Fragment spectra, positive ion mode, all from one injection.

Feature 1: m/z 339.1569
over 60%: 339.155 [precursor]
5 to 25%: 124.076 [C7H10NO+], 136.076 [C8H10NO+], 166.087 [C9H12NO2+], 168.066 [C8H10NO3+], 182.082 [C9H12NO3+], 190.087 [C11H12NO2+], 234.113 [C13H16NO3+], 262.108 [C14H16NO4+ loss of C2H7NO2], 276.122, 277.120 [C14H17N2O4+ loss of C2H6O2], 278.103 [C14H16NO5+ loss of C2H7NO], 279.135 [C14H19N2O4+ loss of C2H4O2], 289.119 [C15H17N2O4+ loss of CH6O2], 292.117, 293.116, 293.151 [C15H21N2O4+ loss of CH2O2], 296.150 [C15H22NO5+ loss of HNCO], 304.118 [C16H18NO5+ loss of H2O + NH3], 307.129 [C15H19N2O5+ loss of CH4O], 320.112, 321.108, 321.145 [C16H21N2O5+ loss of H2O], 322.092, 322.127, 323.126 [C15H19N2O6+ loss of CH4], 337.140, 337.175
ID: Ion formula probably C16H23N2O6+. It comes off at 187 s.

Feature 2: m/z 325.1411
over 60%: 325.140 [precursor]
25 to 60%: 307.130 [C15H19N2O5+ loss of H2O], 323.160
5 to 25%: 70.066 [C4H8N+], 86.097 [C5H12N+], 124.076 [C7H10NO+], 130.087 [C6H12NO2+], 140.071 [C7H10NO2+], 204.102 [C12H14NO2+], 227.139 [C11H19N2O3+ loss of C4H2O3], 262.108 [C14H16NO4+ loss of CH5NO2], 264.122 [C14H18NO4+ loss of CH3NO2], 265.120 [C13H17N2O4+ loss of C2H4O2], 275.103 [C14H15N2O4+ loss of CH6O2], 278.103 [C14H16NO5+ loss of CH5NO], 279.135 [C14H19N2O4+ loss of CH2O2], 280.118 [C14H18NO5+ loss of CH3NO], 293.113 [C14H17N2O5+ loss of CH4O], 305.114, 305.150, 306.097, 306.131, 307.166, 308.112 [C15H18NO6+ loss of NH3], 308.146, 309.146, 323.126, 323.205
ID: The ion is C15H21N2O6+. It comes off at 187 s.

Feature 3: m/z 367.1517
over 60%: 367.151 [precursor]
25 to 60%: 335.124 [C16H19N2O6+ loss of CH4O], 349.141 [C17H21N2O6+ loss of H2O]
5 to 25%: 70.066 [C4H8N+], 83.050 [C5H7O+], 84.045 [C4H6NO+], 88.076 [C4H10NO+], 111.044 [C6H7O2+], 112.076 [C6H10NO+], 124.076 [C7H10NO+], 132.102 [C6H14NO2+], 136.076 [C8H10NO+], 174.113 [C8H16NO3+], 237.124 [C12H17N2O3+], 262.107 [C14H16NO4+], 307.128 [C15H19N2O5+ loss of C2H4O2], 317.114 [C16H17N2O5+ loss of CH6O2], 321.146 [C16H21N2O5+ loss of CH2O2], 322.127, 332.112 [C17H18NO6+ loss of H2O + NH3], 348.109, 349.104, 350.121, 351.122, 351.157, 365.137, 365.170, 365.209
ID: Ion formula probably C17H23N2O7+. It comes off at 187 s.

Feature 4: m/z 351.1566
over 60%: 351.156 [precursor]
25 to 60%: 349.141
5 to 25%: 72.082 [C4H10N+], 110.060 [C6H8NO+], 130.086 [C6H12NO2+], 136.076 [C8H10NO+], 138.055 [C7H8NO2+], 160.097 [C7H14NO3+], 168.066 [C8H10NO3+], 289.120 [C15H17N2O4+ loss of C2H6O2], 291.135 [C15H19N2O4+ loss of C2H4O2], 305.116, 305.151 [C16H21N2O4+ loss of CH2O2], 306.132, 307.131 [C15H19N2O5+ loss of C2H4O], 319.095, 319.129 [C16H19N2O5+ loss of CH4O], 320.171, 321.109 [C15H17N2O6+ loss of C2H6], 331.129, 332.111, 333.111, 333.146 [C17H21N2O5+ loss of H2O], 334.091, 334.125, 335.126 [C16H19N2O6+ loss of CH4], 349.176, 349.214
ID: Ion formula probably C17H23N2O6+. It comes off at 187 s.

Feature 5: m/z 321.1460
over 60%: 321.144 [precursor]
25 to 60%: 289.118 [C15H17N2O4+ loss of CH4O]
5 to 25%: 116.071 [C5H10NO2+], 219.112 [C12H15N2O2+], 229.097 [C13H13N2O2+ loss of C3H8O3], 290.120, 303.134 [C16H19N2O4+ loss of H2O], 304.116, 305.114 [C15H17N2O5+ loss of CH4], 319.130, 319.165
up to 5%: 84.045 [C4H6NO+], 144.066 [C6H10NO3+], 176.092 [C7H14NO4+], 186.077 [C8H12NO4+], 230.154 [C15H20NO+ loss of CHNO4], 232.096 [C13H14NO3+ loss of C3H7NO2], 244.097 [C14H14NO3+ loss of C2H7NO2], 260.090, 260.127, 261.124 [C14H17N2O3+ loss of C2H4O2], 275.140 [C15H19N2O3+ loss of CH2O2], 276.121, 277.118 [C14H17N2O4+ loss of C2H4O], 291.099 [C14H15N2O5+ loss of C2H6], 303.097, 304.080, 305.150
ID: Ion C16H21N2O5+, likely [M+H]+ of C16H20N2O5; structure open. It comes off at 188 s.

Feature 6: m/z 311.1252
over 60%: 309.144, 311.124 [precursor]
25 to 60%: 84.081 [C5H10N+], 265.118 [C13H17N2O4+ loss of CH2O2], 292.116, 293.113 [C14H17N2O5+ loss of H2O], 293.150, 309.181
5 to 25%: 136.076 [C8H10NO+], 192.102 [C11H14NO2+], 196.097 [C10H14NO3+], 204.102 [C12H14NO2+], 220.096 [C12H14NO3+ loss of C2H5NO3], 232.096 [C13H14NO3+ loss of CH5NO3], 248.127, 249.124 [C13H17N2O3+ loss of CH2O3], 251.102 [C12H15N2O4+ loss of C2H4O2], 252.123 [C13H18NO4+ loss of CHNO2], 264.122, 266.138, 279.098 [C13H15N2O5+ loss of CH4O], 279.133, 291.133, 292.152, 294.097 [C14H16NO6+ loss of NH3], 294.132, 294.169, 295.131
ID: Ion C14H19N2O6+, likely [M+H]+ of C14H18N2O6; structure open. It comes off at 188 s.
Possible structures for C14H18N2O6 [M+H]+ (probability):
0.12 NC(=O)CCC(NC(Cc1ccc(O)cc1)C(=O)O)C(=O)O
0.88 something else

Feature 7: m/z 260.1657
over 60%: 260.164 [precursor]
5 to 25%: 72.081 [C4H10N+], 84.045 [C4H6NO+], 86.097 [C5H12N+], 96.081 [C6H10N+], 102.055 [C4H8NO2+], 128.071 [C6H10NO2+], 132.102 [C6H14NO2+], 183.113, 188.092, 198.113, 212.092, 215.139, 243.134, 258.148, 258.170
up to 5%: 70.066 [C4H8N+], 84.081 [C5H10N+], 98.061 [C5H8NO+], 116.071 [C5H10NO2+], 129.102, 130.086 [C6H12NO2+], 166.086 [C9H12NO2+ loss of C7H10], 201.091 [C13H13O2+ loss of C3H9N], 216.101 [C13H14NO2+ loss of C3H8], 233.092, 243.113, 244.133 [C15H18NO2+ loss of CH4]
ID: Ion formula probably C16H22NO2+. It comes off at 188 s.

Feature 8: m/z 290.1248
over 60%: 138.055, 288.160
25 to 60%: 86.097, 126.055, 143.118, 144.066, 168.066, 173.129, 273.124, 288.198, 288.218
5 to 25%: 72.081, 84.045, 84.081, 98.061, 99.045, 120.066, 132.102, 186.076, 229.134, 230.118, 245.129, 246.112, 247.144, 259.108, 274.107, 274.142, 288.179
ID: The ion is C12H20NO7+. It comes off at 189 s.

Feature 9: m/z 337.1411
over 60%: 337.138 [precursor]
25 to 60%: 319.130 [C16H19N2O5+ loss of H2O], 335.160
5 to 25%: 86.097 [C5H12N+], 130.087 [C6H12NO2+], 168.066 [C8H10NO3+], 189.091 [C12H13O2+], 231.101 [C14H15O3+], 232.096 [C13H14NO3+], 246.113 [C14H16NO3+ loss of C2H5NO3], 259.108 [C14H15N2O3+ loss of C2H6O3], 260.091 [C14H14NO4+ loss of C2H7NO2], 274.107 [C15H16NO4+ loss of CH5NO2], 276.122 [C15H18NO4+ loss of CH3NO2], 277.119 [C14H17N2O4+ loss of C2H4O2], 289.119 [C15H17N2O4+ loss of CH4O2], 291.135 [C15H19N2O4+ loss of CH2O2], 292.116, 305.113 [C15H17N2O5+ loss of CH4O], 306.096 [C15H16NO6+ loss of CH5N], 306.155, 307.129 [C15H19N2O5+ loss of CH2O], 318.134, 320.112 [C16H18NO6+ loss of NH3], 321.107 [C15H17N2O6+ loss of CH4], 321.146, 335.125, 335.199
ID: Ion formula probably C16H21N2O6+. It comes off at 189 s.

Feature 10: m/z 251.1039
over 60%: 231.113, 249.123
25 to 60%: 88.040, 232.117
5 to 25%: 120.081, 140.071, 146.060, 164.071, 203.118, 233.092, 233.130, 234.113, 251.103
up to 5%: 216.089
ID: Ion formula probably C12H15N2O4+. It comes off at 189 s.

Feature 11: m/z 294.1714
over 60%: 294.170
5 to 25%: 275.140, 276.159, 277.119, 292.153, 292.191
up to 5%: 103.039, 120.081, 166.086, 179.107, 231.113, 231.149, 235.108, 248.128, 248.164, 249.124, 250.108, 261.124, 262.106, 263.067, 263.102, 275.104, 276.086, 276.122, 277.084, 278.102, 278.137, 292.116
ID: Low-mass fragments fit 120.081 C8H10N+, 103.039 C4H7O3+. Formula: undetermined. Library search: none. It comes off at 190 s.

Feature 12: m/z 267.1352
over 60%: 267.134 [precursor]
25 to 60%: 196.097 [C10H14NO3+ loss of C3H5NO], 265.118, 265.153
5 to 25%: 124.076 [C7H10NO+], 127.039 [C6H7O3+], 136.076 [C8H10NO+], 159.065 [C7H11O4+], 169.050 [C8H9O4+ loss of C5H10N2], 179.071 [C10H11O3+ loss of C3H8N2O], 190.086 [C11H12NO2+ loss of C2H7NO2], 205.061 [C10H9N2O3+ loss of C3H10O], 206.081 [C11H12NO3+ loss of C2H7NO], 206.118 [C12H16NO2+ loss of CH3NO2], 207.113 [C11H15N2O2+ loss of C2H4O2], 208.097 [C11H14NO3+ loss of C2H5NO], 220.097 [C12H14NO3+ loss of CH5NO], 222.113 [C12H16NO3+ loss of CH3NO], 222.149, 234.076, 234.113, 235.108 [C12H15N2O3+ loss of CH4O], 236.092 [C12H14NO4+ loss of CH5N], 247.108, 248.092, 248.128, 249.123 [C13H17N2O3+ loss of H2O], 250.107 [C13H16NO4+ loss of NH3]
ID: Ion C13H19N2O4+, likely [M+H]+ of C13H18N2O4; structure open. It comes off at 190 s.

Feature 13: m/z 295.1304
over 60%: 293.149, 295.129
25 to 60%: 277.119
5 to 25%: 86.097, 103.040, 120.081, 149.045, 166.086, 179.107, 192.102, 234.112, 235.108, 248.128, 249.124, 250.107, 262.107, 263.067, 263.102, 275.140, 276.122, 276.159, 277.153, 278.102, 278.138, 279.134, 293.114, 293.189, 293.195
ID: The ion is C14H19N2O5+. It comes off at 190 s.

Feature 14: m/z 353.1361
over 60%: 353.134 [precursor]
25 to 60%: 335.126 [C16H19N2O6+ loss of H2O], 351.155, 351.194
5 to 25%: 70.066 [C4H8N+], 124.076 [C7H10NO+], 152.071 [C8H10NO2+], 189.091 [C12H13O2+], 232.096 [C13H14NO3+], 246.111, 262.107 [C14H16NO4+ loss of C2H5NO3], 275.103 [C14H15N2O4+ loss of C2H6O3], 276.086 [C14H14NO5+ loss of C2H7NO2], 290.101 [C15H16NO5+ loss of CH5NO2], 293.115 [C14H17N2O5+ loss of C2H4O2], 304.081 [C15H14NO6+ loss of CH7NO], 307.130 [C15H19N2O5+ loss of CH2O2], 321.109 [C15H17N2O6+ loss of CH4O], 322.092 [C15H16NO7+ loss of CH5N], 325.188, 334.091, 334.129, 335.160, 336.107 [C16H18NO7+ loss of NH3], 336.142, 336.178, 337.142, 351.228
ID: Ion formula probably C16H21N2O7+. This spectrum alone may not be enough to confirm it. It comes off at 190 s.

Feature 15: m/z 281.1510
over 60%: 281.149 [precursor]
5 to 25%: 147.092 [C9H11N2+], 149.023 [C8H5O3+], 194.118 [C11H16NO2+ loss of C3H5NO2], 197.045, 220.097 [C12H14NO3+ loss of C2H7NO], 249.123 [C13H17N2O3+ loss of CH4O], 262.107, 263.139 [C14H19N2O3+ loss of H2O], 264.123 [C14H18NO4+ loss of NH3], 279.132, 279.171
up to 5%: 127.039 [C6H7O3+], 178.086 [C10H12NO2+], 204.102 [C12H14NO2+ loss of C2H7NO2], 208.097 [C11H14NO3+ loss of C3H7NO], 220.133 [C13H18NO2+ loss of CH3NO2], 222.113 [C12H16NO3+ loss of C2H5NO], 234.112 [C13H16NO3+ loss of CH5NO], 236.128 [C13H18NO3+ loss of CH3NO], 247.107 [C13H15N2O3+ loss of CH6O], 248.091, 261.123, 262.142, 263.102, 264.086, 264.159, 265.118 [C13H17N2O4+ loss of CH4]
ID: The ion is C14H21N2O4+. It comes off at 190 s.

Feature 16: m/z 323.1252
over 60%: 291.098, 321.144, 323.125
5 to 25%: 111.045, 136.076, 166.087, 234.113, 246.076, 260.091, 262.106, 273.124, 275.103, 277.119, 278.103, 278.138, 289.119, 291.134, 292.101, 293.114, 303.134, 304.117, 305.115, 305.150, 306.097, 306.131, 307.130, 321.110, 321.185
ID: Ion formula probably C15H19N2O6+. A better scan would help confirm this. It comes off at 192 s.

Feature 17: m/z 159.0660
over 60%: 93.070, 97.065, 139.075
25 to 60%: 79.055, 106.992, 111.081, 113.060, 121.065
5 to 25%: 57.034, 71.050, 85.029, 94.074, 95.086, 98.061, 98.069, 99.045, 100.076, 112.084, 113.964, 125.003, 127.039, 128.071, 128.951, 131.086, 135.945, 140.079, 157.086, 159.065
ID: Ion formula probably C7H11O4+. It comes off at 192 s.

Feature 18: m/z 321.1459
over 60%: 321.144 [precursor]
5 to 25%: 111.044 [C6H7O2+], 124.076 [C7H10NO+], 201.102 [C12H13N2O+], 219.113 [C12H15N2O2+], 230.154 [C15H20NO+ loss of CHNO4], 258.112 [C15H16NO3+ loss of CH5NO2], 258.149, 261.124 [C14H17N2O3+ loss of C2H4O2], 275.141 [C15H19N2O3+ loss of CH2O2], 276.159, 277.119 [C14H17N2O4+ loss of C2H4O], 277.154 [C15H21N2O3+ loss of CO2], 289.118 [C15H17N2O4+ loss of CH4O], 291.098 [C14H15N2O5+ loss of C2H6], 303.099, 303.135 [C16H19N2O4+ loss of H2O], 304.115, 305.114 [C15H17N2O5+ loss of CH4], 305.150, 319.130, 319.165
up to 5%: 114.091 [C6H12NO+], 138.055 [C7H8NO2+], 173.096 [C12H13O+], 201.090 [C13H13O2+], 260.091, 276.122
ID: The ion is C16H21N2O5+. A better scan would help confirm this. It comes off at 194 s.

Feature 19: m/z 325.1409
over 60%: 325.140 [precursor]
25 to 60%: 307.130 [C15H19N2O5+ loss of H2O], 323.160
5 to 25%: 88.040 [C3H6NO2+], 120.081 [C8H10N+], 124.076 [C7H10NO+], 136.076 [C8H10NO+], 234.113 [C13H16NO3+ loss of C2H5NO3], 247.108 [C13H15N2O3+ loss of C2H6O3], 248.091 [C13H14NO4+ loss of C2H7NO2], 262.108 [C14H16NO4+ loss of CH5NO2], 264.122 [C14H18NO4+ loss of CH3NO2], 265.118 [C13H17N2O4+ loss of C2H4O2], 275.103 [C14H15N2O4+ loss of CH6O2], 279.135 [C14H19N2O4+ loss of CH2O2], 280.118 [C14H18NO5+ loss of CH3NO], 291.098 [C14H15N2O5+ loss of CH6O], 292.083, 293.114 [C14H17N2O5+ loss of CH4O], 306.097, 306.131, 306.167, 308.113 [C15H18NO6+ loss of NH3], 308.148, 309.147, 310.092, 323.126, 323.204
ID: The ion is C15H21N2O6+. It comes off at 194 s.

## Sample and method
Listed for the study as a whole: Synechococcus, environmental samples
Mass spectrometer: Q Exactive HF-X
Study design: Interlaboratory comparison of LC-MS analysis of marine dissolved organic matter and algal extracts. Runs are replicate injections of DOM samples and blanks from one lab in positive mode.
Preparation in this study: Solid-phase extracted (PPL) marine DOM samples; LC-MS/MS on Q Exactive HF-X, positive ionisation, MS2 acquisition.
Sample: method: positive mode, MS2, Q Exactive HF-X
Project: DOM Interlab-LCMS 2021 - lab 18
Repository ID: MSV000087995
